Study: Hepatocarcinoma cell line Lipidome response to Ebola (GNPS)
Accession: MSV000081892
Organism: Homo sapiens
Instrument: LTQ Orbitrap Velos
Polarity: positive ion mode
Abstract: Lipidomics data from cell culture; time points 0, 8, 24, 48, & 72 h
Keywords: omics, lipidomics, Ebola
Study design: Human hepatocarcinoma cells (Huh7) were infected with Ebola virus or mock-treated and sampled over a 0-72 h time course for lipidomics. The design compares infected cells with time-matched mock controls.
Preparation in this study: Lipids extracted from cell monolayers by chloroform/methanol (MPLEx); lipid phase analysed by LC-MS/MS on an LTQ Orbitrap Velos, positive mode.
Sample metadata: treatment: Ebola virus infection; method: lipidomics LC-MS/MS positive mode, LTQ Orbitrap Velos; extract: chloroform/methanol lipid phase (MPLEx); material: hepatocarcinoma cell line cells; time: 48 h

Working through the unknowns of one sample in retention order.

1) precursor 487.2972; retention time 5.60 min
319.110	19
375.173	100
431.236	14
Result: Neutral losses: C4H8 to 431.236. Fragment formulas: 431.236 C25H36O4P+, 375.173 C21H28O4P+, 319.110 C17H20O4P+. [M+H]+ of C29H43O4P; best candidate, uncertain: CC(C)(C)c1cc2c(c(C(C)(C)C)c1)OP(=O)(O)Oc1c(cc(C(C)(C)C)cc1C(C)(C)C)C2. Class: Organic phosphoric acids and derivatives. Estimated probability 0.54.
Chance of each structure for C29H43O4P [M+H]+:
54% CC(C)(C)c1cc2c(c(C(C)(C)C)c1)OP(=O)(O)Oc1c(cc(C(C)(C)C)cc1C(C)(C)C)C2
4% CC(C)(C)c1ccc2c(C(C)(C)C)c1Cc1c(C(C)(C)C)ccc(c1C(C)(C)C)OP(=O)(O)O2
4% COP1(=O)Oc2c(cc(C(C)(C)C)cc2C(C)(C)C)-c2cc(C(C)(C)C)cc(C(C)(C)C)c2O1
4% CC(C)(C)c1cc2c(c(C(C)(C)C)c1)Cc1c(cc(C(C)(C)C)cc1C(C)(C)C)OP(=O)(O)O2
34% none of these

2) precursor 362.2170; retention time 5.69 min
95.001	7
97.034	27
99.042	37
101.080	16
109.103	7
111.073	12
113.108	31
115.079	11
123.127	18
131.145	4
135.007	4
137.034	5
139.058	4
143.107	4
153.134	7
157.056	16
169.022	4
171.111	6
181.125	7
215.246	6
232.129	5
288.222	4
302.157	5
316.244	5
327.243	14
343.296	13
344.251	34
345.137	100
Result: The ion is C17H32NO7+. A better scan would help confirm this. Much of the strong signal is not assigned to this ion.

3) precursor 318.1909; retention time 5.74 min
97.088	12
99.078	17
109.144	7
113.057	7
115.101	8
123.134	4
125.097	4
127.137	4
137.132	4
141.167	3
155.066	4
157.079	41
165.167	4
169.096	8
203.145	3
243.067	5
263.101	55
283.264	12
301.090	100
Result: The ion is C15H28NO6+. A better scan would help confirm this. Much of the strong signal is not assigned to this ion.

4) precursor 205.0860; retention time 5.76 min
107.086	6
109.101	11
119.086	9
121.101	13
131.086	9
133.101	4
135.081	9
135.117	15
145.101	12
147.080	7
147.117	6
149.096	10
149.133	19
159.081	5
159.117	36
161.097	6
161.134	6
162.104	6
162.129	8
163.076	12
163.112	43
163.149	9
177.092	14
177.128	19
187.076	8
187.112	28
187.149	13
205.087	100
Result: Neutral losses: CO to 177.092, C2H2O to 163.076, C2H2O3 to 131.086, C3H2O3 to 119.086. Tentative composition C12H13O3+. Possibly formed in the source.

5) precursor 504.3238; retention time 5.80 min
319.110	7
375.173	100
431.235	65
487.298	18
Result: Neutral losses: NH3 to 487.298. Fragments: 487.298 C29H44O4P+, 431.235 C25H36O4P+, 375.173 C21H28O4P+. Tentative composition C29H47NO4P+. Estimated probability 0.59.
Chance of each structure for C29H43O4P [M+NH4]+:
47% CC(C)(C)c1cc2c(c(C(C)(C)C)c1)OP(=O)(O)Oc1c(cc(C(C)(C)C)cc1C(C)(C)C)C2
53% none of these

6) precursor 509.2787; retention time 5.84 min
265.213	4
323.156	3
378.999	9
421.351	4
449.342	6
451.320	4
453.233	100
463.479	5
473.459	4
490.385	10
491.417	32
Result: The ion is C29H43NaO4P+. This ion alone may not settle the call.

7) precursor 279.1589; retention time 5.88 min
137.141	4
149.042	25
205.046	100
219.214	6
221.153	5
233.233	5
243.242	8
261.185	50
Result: The ion is C16H23O4+. A better scan would help confirm this. Much of the strong signal is not assigned to this ion.

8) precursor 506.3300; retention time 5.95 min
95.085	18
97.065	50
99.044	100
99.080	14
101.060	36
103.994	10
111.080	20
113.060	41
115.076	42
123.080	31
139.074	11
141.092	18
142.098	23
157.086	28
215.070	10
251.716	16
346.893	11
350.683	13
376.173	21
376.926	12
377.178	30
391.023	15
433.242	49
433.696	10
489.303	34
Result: Low-mass fragments fit 115.076 C6H11O2+, 113.060 C6H9O2+, 101.060 C5H9O2+, 99.044 C5H7O2+, 97.065 C6H9O+. Formula candidates: C29H48NO4S+ 0.37. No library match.

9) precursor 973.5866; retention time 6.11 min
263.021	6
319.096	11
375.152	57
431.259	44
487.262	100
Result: Tentative composition C58H87O8P2+. A better scan would help confirm this. Estimated probability 0.82.
Chance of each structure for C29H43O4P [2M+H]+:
30% CC(C)(C)c1cc2c(c(C(C)(C)C)c1)OP(=O)(O)Oc1c(cc(C(C)(C)C)cc1C(C)(C)C)C2
70% none of these

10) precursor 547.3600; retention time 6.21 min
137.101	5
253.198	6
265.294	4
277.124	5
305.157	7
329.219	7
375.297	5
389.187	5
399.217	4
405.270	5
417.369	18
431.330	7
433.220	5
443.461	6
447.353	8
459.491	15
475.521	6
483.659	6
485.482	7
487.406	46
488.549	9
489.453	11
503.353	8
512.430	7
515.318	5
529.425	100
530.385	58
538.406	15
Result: Tentative composition C30H52NaO7+. A better scan would help confirm this. Much of the strong signal is not assigned to this ion.

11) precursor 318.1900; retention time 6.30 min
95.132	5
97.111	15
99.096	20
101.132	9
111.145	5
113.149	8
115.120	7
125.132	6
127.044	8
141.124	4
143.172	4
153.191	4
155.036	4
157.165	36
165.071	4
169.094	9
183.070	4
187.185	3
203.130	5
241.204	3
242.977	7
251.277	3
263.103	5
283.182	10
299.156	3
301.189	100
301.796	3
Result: The ion is C15H28NO6+. A better scan would help confirm this. Estimated probability 0.95.

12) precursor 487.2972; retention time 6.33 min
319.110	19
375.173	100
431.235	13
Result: Neutral losses: C4H8 to 431.235. Assigned ions: 431.235 C25H36O4P+, 375.173 C21H28O4P+, 319.110 C17H20O4P+. [M+H]+ of C29H43O4P; best candidate, uncertain: CC(C)(C)c1cc2c(c(C(C)(C)C)c1)OP(=O)(O)Oc1c(cc(C(C)(C)C)cc1C(C)(C)C)C2. Estimated probability 0.54.
Chance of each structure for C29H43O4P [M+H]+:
54% CC(C)(C)c1cc2c(c(C(C)(C)C)c1)OP(=O)(O)Oc1c(cc(C(C)(C)C)cc1C(C)(C)C)C2
4% CC(C)(C)c1ccc2c(C(C)(C)C)c1Cc1c(C(C)(C)C)ccc(c1C(C)(C)C)OP(=O)(O)O2
4% COP1(=O)Oc2c(cc(C(C)(C)C)cc2C(C)(C)C)-c2cc(C(C)(C)C)cc(C(C)(C)C)c2O1
4% CC(C)(C)c1cc2c(c(C(C)(C)C)c1)Cc1c(cc(C(C)(C)C)cc1C(C)(C)C)OP(=O)(O)O2
34% none of these

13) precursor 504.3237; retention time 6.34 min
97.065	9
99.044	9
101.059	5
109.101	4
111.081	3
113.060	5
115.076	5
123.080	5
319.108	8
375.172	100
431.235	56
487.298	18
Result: Neutral losses: NH3 to 487.298. Main product ions: 431.235 C25H36O4P+, 375.172 C21H28O4P+. Tentative composition C29H47NO4P+. Estimated probability 0.59.
Chance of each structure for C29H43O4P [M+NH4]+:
47% CC(C)(C)c1cc2c(c(C(C)(C)C)c1)OP(=O)(O)Oc1c(cc(C(C)(C)C)cc1C(C)(C)C)C2
53% none of these

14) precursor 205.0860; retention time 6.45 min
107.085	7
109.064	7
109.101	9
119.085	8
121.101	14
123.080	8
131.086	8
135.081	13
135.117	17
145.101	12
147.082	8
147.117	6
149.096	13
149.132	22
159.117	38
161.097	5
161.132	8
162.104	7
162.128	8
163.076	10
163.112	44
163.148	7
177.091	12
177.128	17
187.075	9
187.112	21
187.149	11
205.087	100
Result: Neutral losses: H2O to 187.075, CO to 177.091, C2H2O to 163.076, C3H2O3 to 119.085. The ion is C12H13O3+. A better scan would help confirm this.

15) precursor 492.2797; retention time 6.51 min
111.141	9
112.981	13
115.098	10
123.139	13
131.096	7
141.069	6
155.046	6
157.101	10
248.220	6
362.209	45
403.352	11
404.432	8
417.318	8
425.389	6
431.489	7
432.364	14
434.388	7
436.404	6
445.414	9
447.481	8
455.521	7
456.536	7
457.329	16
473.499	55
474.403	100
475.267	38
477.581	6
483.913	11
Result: The ion is C23H42NO10+. A better scan would help confirm this. Much of the strong signal is not assigned to this ion.
